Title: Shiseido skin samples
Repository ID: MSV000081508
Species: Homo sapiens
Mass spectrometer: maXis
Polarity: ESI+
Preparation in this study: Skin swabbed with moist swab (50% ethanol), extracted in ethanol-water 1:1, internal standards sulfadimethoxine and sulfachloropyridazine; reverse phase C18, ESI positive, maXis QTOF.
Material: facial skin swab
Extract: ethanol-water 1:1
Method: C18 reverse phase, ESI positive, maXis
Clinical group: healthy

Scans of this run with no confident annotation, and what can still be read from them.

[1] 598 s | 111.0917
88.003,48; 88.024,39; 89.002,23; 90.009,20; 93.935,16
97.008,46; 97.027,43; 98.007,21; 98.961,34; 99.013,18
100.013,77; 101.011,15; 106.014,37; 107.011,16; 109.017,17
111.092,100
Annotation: Tentative composition C6H11N2+. Much of the strong signal is not assigned to this ion.

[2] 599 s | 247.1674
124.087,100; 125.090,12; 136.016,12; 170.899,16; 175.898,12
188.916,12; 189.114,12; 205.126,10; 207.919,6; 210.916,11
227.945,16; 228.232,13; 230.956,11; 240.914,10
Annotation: Tentative composition C12H19N6+. This scan alone may not settle the call.

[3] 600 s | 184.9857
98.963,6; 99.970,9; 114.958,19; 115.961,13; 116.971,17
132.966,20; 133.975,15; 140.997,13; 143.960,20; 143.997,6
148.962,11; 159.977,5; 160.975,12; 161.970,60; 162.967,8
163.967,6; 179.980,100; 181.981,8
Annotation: Reads as inorganic or metal-containing ion. This scan alone may not settle the call. (p = 0.78)

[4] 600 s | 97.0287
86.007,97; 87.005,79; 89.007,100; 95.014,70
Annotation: Tentative composition C5H5O2+.

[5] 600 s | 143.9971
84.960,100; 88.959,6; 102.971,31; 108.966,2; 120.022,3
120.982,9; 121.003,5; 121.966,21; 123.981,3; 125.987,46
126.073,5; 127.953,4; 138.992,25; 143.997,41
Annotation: Reads as inorganic or metal-containing ion. (p = 0.80)

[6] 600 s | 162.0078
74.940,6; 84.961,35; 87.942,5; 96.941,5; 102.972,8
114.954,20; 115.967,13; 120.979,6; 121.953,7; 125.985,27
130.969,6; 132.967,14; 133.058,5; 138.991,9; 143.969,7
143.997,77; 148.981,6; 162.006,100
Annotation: Reads as inorganic or metal-containing ion. This scan alone may not settle the call. (p = 0.78)
